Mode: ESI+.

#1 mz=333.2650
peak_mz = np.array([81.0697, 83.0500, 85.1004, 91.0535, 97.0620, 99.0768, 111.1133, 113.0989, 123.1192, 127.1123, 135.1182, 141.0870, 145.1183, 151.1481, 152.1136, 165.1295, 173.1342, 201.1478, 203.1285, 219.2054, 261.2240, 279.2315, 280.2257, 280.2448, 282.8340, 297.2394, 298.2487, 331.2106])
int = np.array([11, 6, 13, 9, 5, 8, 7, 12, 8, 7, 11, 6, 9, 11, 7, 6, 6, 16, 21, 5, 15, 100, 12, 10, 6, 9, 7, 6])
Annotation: Likely formula C18H36O5 ([M+H]+, ion C18H37O5+). This scan alone may not settle the call. Confidence 0.76. Eluted at 288 s.
Chance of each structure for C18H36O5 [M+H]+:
13% Isophloionolic acid, O=C(O)CCCCCCCC(O)C(O)CCCCCCCCO
5% 9,10,13-trihydroxystearic acid, CCCCCC(O)CCC(O)C(O)CCCCCCCC(=O)O
4% 9,10,12-trihydroxyoctadecanoic acid, CCCCCCC(O)CC(O)C(O)CCCCCCCC(=O)O
78% not listed

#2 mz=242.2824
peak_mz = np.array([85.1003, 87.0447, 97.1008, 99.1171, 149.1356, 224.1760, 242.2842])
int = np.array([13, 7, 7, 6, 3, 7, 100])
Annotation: Ion formula C16H36N+; adduct and structure open. This scan alone may not settle the call. Confidence 0.92. Eluted at 311 s.

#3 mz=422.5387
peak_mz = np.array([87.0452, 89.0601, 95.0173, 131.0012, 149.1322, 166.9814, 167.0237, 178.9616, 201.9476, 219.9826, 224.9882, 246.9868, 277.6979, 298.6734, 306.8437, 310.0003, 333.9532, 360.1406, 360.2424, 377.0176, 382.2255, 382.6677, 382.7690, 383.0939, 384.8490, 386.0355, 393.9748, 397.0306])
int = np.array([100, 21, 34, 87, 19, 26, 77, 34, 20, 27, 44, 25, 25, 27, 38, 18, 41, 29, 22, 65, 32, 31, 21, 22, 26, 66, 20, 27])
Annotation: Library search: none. No formula scored well. Low-mass fragments fit 149.1322 C11H17+, 89.0601 C4H9O2+. Possible markers: 89.0601 (polyethylene glycol unit). Eluted at 301 s.

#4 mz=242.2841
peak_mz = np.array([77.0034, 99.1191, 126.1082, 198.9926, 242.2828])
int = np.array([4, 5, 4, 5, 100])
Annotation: Ion formula C16H36N+; adduct and structure open. Eluted at 310 s.

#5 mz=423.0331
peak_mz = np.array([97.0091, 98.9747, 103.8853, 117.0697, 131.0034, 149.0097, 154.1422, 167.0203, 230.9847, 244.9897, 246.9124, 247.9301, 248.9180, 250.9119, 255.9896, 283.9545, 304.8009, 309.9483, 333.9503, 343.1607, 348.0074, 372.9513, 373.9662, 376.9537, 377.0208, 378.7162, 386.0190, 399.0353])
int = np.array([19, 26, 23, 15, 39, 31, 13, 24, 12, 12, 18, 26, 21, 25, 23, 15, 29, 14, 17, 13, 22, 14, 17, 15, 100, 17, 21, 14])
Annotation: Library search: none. No formula scored well. Low-mass fragments fit 117.0697 C9H9+. Eluted at 262 s.

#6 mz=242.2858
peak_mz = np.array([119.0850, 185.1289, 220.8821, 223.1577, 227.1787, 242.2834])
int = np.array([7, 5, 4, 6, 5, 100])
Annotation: Best ion formula, uncertain: C16H36N+. This scan alone may not settle the call. Eluted at 310 s.

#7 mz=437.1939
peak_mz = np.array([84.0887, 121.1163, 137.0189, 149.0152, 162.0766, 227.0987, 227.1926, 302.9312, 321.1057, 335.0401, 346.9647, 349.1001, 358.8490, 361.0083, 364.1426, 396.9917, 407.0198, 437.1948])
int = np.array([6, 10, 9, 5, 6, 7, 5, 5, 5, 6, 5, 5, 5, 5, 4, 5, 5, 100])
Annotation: Best ion formula, uncertain: C24H30NaO6+. This scan alone may not settle the call. Eluted at 312 s.

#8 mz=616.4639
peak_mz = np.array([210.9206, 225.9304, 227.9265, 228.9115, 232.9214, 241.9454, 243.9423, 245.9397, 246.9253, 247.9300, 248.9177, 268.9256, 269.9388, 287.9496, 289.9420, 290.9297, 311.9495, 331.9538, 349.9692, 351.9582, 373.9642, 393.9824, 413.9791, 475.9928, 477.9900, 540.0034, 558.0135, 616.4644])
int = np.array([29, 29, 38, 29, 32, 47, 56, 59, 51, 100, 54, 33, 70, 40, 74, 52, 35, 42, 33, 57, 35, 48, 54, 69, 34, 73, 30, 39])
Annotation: Best ion formula, uncertain: C30H66NO11+. This scan alone may not settle the call. Much of the strong signal is not assigned to this ion. Eluted at 300 s.

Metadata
Acquired on: maXis
Study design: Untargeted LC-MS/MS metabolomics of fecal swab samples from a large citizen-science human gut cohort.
Run type: blank
Project: AmericanGut3K dataset
Keywords: Fecal
